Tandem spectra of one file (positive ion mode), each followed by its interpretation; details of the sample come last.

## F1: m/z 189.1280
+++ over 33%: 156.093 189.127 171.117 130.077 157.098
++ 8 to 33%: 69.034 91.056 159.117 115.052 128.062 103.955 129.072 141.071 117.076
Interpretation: Precursor loses H2O to 171.117. Fragments with one fitting formula: 91.056 C7H7+. No confident formula. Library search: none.

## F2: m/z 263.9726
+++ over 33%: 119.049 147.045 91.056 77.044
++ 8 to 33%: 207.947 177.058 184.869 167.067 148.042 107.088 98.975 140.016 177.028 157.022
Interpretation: Best ion formula, uncertain: C9H7KNO4S+.
Fragment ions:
  91.056 C7H7+ loss of C2KNO4S
  98.975 H3O4S+ loss of C9H4KN
  119.049 C8H7O+ loss of CKNO3S
  140.016 C6H6NOS+ loss of C3HKO3
  147.045 C9H7O2+ loss of KNO2S

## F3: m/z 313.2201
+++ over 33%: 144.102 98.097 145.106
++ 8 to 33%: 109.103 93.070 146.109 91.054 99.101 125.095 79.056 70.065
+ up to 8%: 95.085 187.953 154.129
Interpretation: Best ion formula, uncertain: C17H30NO4+. What was isolated is the M+1 isotope of that ion.

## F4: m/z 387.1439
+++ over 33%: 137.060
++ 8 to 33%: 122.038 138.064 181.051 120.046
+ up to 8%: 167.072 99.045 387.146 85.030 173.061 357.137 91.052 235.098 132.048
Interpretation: Ion C21H23O7+, likely [M+H]+ of C21H22O7; structure open.
Fragment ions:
  85.030 C4H5O2+
  99.045 C5H7O2+
  122.038 C7H6O2+•
  137.060 C8H9O2+
  167.072 C9H11O3+
  173.061 C11H9O2+
  181.051 C9H9O4+
  357.137 C20H21O6+ loss of CH2O
  387.146 C21H23O7+ precursor

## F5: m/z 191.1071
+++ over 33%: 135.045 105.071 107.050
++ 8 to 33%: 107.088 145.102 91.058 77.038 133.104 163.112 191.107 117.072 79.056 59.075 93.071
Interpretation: Ion C12H15O2+, likely [M+H]+ of C12H14O2; structure open.
Structure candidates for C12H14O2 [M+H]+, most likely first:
  CCC=Cc1oc(O)c2c1CCC=C2 0.42
  Ligustilide, CCCC=C1OC(=O)C2=C1CCC=C2 0.24
  3-but-1-enyl-4,5-dihydro-3H-2-benzofuran-1-one, CCC=CC1OC(=O)C2=C1CCC=C2 0.06
  other 0.28
Fragment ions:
  77.038 C6H5+ loss of C6H10O2
  93.071 C7H9+ loss of C5H6O2
  105.071 C8H9+ loss of C4H6O2
  107.050 C7H7O+ loss of C5H8O
  135.045 C8H7O2+ loss of C4H8
  145.102 C11H13+ loss of CH2O2
  163.112 C11H15O+ loss of CO
  191.107 C12H15O2+ precursor

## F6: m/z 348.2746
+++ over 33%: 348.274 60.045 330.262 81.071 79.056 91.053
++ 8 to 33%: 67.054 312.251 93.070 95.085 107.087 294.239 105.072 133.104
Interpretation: Fragments with one fitting formula: 107.087 C8H11+, 105.072 C8H9+, 93.070 C7H9+, 81.071 C6H9+, 67.054 C5H7+, 60.045 C2H6NO+. No confident formula. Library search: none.

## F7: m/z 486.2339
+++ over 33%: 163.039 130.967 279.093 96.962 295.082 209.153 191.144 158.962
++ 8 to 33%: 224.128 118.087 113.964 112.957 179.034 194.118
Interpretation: Fragments with one fitting formula: 118.087 C5H12NO2+. No confident formula. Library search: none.

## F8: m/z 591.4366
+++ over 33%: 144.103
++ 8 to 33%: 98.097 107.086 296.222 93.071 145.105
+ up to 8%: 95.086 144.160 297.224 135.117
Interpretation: Best ion formula, uncertain: C34H59N2O6+.
Fragment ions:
  93.071 C7H9+
  95.086 C7H11+
  98.097 C6H12N+
  107.086 C8H11+
  144.103 C7H14NO2+
  296.222 C17H30NO3+

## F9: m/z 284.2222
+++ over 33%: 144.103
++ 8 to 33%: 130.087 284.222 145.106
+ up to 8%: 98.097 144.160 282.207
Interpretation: Ion C16H30NO3+, likely [M+H]+ of C16H29NO3; structure open.
Fragment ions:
  98.097 C6H12N+ loss of C10H18O3
  130.087 C6H12NO2+ loss of C10H18O
  144.103 C7H14NO2+ loss of C9H16O
  284.222 C16H30NO3+ precursor

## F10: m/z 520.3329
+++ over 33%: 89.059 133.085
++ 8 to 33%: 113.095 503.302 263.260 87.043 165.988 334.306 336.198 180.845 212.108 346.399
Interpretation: Best ion formula, uncertain: C22H50NO12+. The call may need more than this one scan.

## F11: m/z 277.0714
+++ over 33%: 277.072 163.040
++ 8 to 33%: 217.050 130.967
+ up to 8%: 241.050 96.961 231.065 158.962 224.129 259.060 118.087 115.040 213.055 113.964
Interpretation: Ion C14H13O6+, likely [M+H]+ of C14H12O6; structure open.
Fragment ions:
  115.040 C5H7O3+ loss of C9H6O3
  163.040 C9H7O3+ loss of C5H6O3
  213.055 C13H9O3+ loss of CH2O2 + H2O
  217.050 C12H9O4+ loss of C2H4O2
  231.065 C13H11O4+ loss of CH2O2
  241.050 C14H9O4+ loss of 2 H2O
  259.060 C14H11O5+ loss of H2O
  277.072 C14H13O6+ precursor

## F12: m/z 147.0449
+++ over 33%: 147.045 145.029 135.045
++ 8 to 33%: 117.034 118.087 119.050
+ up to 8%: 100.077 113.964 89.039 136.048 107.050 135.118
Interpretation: Best ion formula, uncertain: C9H7O2+.

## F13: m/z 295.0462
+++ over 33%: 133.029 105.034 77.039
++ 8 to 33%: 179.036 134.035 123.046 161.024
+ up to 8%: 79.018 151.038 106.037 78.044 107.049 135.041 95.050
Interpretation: Ion C13H11O8+, likely [M+H]+ of C13H10O8; structure open.
Fragment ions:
  77.039 C6H5+
  79.018 C5H3O+
  105.034 C7H5O+ loss of C6H6O7
  107.049 C7H7O+ loss of C6H4O7
  123.046 C7H7O2+ loss of C6H4O6
  133.029 C8H5O2+ loss of C5H6O6
  161.024 C9H5O3+ loss of C4H6O5
  179.036 C9H7O4+ loss of C4H4O4

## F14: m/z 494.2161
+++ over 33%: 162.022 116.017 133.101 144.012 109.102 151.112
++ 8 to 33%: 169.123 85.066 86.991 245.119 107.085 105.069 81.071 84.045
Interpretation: Ion C20H36N3O9S+, likely [M+H]+ of C20H35N3O9S; structure open. Likely class: Carboxylic acids and derivatives.
Structure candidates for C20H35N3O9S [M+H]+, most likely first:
  NC(CCC(=O)NC(CSC(CCCCCCCO)CC(=O)O)C(=O)NCC(=O)O)C(=O)O (in silico) 0.18
  other 0.82
Fragment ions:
  81.071 C6H9+
  84.045 C4H6NO+
  85.066 C5H9O+
  86.991 C3H3OS+
  107.085 C8H11+
  109.102 C8H13+
  116.017 C4H6NOS+
  133.101 C10H13+
  144.012 C5H6NO2S+
  151.112 C10H15O+
  162.022 C5H8NO3S+
  169.123 C10H17O2+
  245.119 C15H17O3+

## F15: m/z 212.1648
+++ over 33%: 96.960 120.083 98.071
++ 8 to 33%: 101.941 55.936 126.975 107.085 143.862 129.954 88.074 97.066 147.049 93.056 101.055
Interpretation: Ion formula C12H22NO2+; adduct and structure open. Much of the strong signal is not assigned to this ion.

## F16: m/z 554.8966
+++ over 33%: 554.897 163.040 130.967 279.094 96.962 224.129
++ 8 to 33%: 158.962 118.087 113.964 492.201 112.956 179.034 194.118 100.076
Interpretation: Fragments with one fitting formula: 118.087 C5H12NO2+. No confident formula. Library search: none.

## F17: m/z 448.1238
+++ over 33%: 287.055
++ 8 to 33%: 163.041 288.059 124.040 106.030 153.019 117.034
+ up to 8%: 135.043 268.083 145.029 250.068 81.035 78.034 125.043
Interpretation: Ion C21H22NO10+, likely [M+H]+ of C21H21NO10; structure open.
Structure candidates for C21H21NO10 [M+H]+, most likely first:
  NC1C(Oc2cc(O)c3c(=O)cc(-c4ccc(O)c(O)c4)oc3c2)OC(CO)C(O)C1O (in silico) 0.19
  NCC1OC(Oc2cc(O)c3c(=O)cc(-c4ccc(O)c(O)c4)oc3c2)C(O)C(O)C1O (in silico) 0.03
  other 0.78
Fragment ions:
  106.030 C6H4NO+
  117.034 C8H5O+
  124.040 C6H6NO2+
  145.029 C9H5O2+
  153.019 C7H5O4+
  163.041 C9H7O3+
  268.083 C12H14NO6+ loss of C9H8O4
  287.055 C15H11O6+ loss of C6H11NO4

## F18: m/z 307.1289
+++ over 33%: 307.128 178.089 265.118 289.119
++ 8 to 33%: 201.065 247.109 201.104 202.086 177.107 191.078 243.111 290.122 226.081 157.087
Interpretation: Precursor loses H2O to 289.119, C2H2O to 265.118, C2H4O2 to 247.109, C5H7NO3 to 178.089. Tentative formulas, best first: C15H19N2O5+ (score 0.84, explains 69%). Top candidate: [M+H]+ of C15H18N2O5. Assuming C15H19N2O5+: fragment formulas: 289.119 C15H17N2O4+, 265.118 C13H17N2O4+, 247.109 C13H15N2O3+, 202.086 C12H12NO2+, 201.104 C12H13N2O+, 178.089 C10H12NO2+, 157.087 C8H13O3+. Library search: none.

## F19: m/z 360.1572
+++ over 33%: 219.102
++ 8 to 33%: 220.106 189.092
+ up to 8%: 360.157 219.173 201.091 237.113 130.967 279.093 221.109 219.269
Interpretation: Tentative formulas, best first: C18H22N3O5+ (score 0.19, explains 83%). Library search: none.

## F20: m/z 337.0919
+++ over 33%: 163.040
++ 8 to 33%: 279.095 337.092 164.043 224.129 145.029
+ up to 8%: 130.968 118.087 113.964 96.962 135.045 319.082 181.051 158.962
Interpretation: Ion C16H17O8+, likely [M+H]+ of C16H16O8; structure open. Likely class: Cinnamic acids and derivatives.
Fragment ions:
  135.045 C8H7O2+
  145.029 C9H5O2+ loss of C7H12O6
  163.040 C9H7O3+ loss of C7H10O5
  181.051 C9H9O4+ loss of C7H8O4
  319.082 C16H15O7+ loss of H2O
  337.092 C16H17O8+ precursor

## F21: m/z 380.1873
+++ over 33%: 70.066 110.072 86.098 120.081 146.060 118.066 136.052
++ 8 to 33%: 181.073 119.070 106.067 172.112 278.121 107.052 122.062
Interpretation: Fragments with one fitting formula: 120.081 C8H10N+, 118.066 C8H8N+, 106.067 C7H8N+, 86.098 C5H12N+, 70.066 C4H8N+. No confident formula. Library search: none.

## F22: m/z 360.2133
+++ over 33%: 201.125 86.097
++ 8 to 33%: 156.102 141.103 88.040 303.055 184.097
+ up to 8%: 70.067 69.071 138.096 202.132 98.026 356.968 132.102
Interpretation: Tentatively Asp-Leu-Ile, CCC(C)C(NC(=O)C(CC(C)C)NC(=O)C(N)CC(=O)O)C(=O)O or a related isomer (C16H29N3O6, [M+H]+). Likely class: Polypeptides.
Structure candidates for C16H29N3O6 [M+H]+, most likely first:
  Asp-Ile-Ile, CCC(C)C(NC(=O)C(NC(=O)C(N)CC(=O)O)C(C)CC)C(=O)O 0.11
  Asp-Leu-Ile, CCC(C)C(NC(=O)C(CC(C)C)NC(=O)C(N)CC(=O)O)C(=O)O 0.08
  Asp-Leu-Leu, CC(C)CC(NC(=O)C(CC(C)C)NC(=O)C(N)CC(=O)O)C(=O)O 0.07
  Asp-Ile-Leu, CCC(C)C(NC(=O)C(N)CC(=O)O)C(=O)NC(CC(C)C)C(=O)O 0.07
  other 0.67
Fragment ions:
  69.071 C5H9+
  70.067 C4H8N+
  86.097 C5H12N+
  88.040 C3H6NO2+
  132.102 C6H14NO2+
  141.103 C7H13N2O+
  156.102 C8H14NO2+
  184.097 C9H14NO3+ loss of C7H16N2O3
  201.125 C9H17N2O3+ loss of C7H13NO3

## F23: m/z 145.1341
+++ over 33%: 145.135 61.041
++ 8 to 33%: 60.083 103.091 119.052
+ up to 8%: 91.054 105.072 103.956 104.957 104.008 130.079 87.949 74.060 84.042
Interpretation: Likely 1,3-Dipropan-2-ylurea, CC(C)NC(=O)NC(C)C (C7H16N2O, [M+H]+).

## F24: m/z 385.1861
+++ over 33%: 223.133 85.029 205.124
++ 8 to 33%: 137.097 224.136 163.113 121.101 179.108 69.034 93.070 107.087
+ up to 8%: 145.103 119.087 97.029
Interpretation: Ion C19H29O8+, likely [M+H]+ of C19H28O8; structure open.
Fragment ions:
  69.034 C4H5O+
  85.029 C4H5O2+
  93.070 C7H9+
  97.029 C5H5O2+
  107.087 C8H11+
  119.087 C9H11+
  121.101 C9H13+
  137.097 C9H13O+
  145.103 C11H13+
  163.113 C11H15O+
  179.108 C11H15O2+
  205.124 C13H17O2+ loss of C6H12O6
  223.133 C13H19O3+ loss of C6H10O5

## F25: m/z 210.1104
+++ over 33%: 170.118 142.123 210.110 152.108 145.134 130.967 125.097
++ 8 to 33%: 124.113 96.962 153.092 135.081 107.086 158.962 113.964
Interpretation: Best ion formula, uncertain: C9H17NNaO3+. Another ion of the same compound would help confirm this.
Fragment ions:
  107.086 C8H11+ loss of CH6NNaO3
  124.113 C8H14N+ loss of CH3NaO3
  125.097 C8H13O+ loss of CH4NNaO2
  135.081 C9H11O+ loss of H6NNaO2
  142.123 C8H16NO+ loss of CHNaO2
  152.108 C9H14NO+ loss of H3NaO2
  153.092 C9H13O2+ loss of H4NNaO
  170.118 C9H16NO2+ loss of HNaO
  210.110 C9H17NNaO3+ precursor

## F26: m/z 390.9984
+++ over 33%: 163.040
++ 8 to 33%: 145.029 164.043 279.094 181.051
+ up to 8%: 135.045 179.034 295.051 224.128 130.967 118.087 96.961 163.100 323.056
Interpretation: Best ion formula, uncertain: C18H13BrFO4+.
Fragment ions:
  163.040 C9H7O3+
  179.034 C9H7O4+
  181.051 C9H9O4+

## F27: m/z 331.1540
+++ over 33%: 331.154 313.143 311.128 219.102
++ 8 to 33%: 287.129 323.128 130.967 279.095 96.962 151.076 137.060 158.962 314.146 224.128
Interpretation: Ion C19H23O5+, likely [M+H]+ of C19H22O5; structure open.

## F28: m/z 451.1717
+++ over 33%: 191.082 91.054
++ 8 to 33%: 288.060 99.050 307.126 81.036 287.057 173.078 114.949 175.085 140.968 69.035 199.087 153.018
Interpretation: Fragments with one fitting formula: 91.054 C7H7+, 69.035 C4H5O+. No confident formula. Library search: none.

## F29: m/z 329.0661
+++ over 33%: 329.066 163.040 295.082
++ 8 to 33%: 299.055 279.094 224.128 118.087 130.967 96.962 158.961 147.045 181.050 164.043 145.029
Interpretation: Best ion formula, uncertain: C15H14NaO7+. Another ion of the same compound would help confirm this.
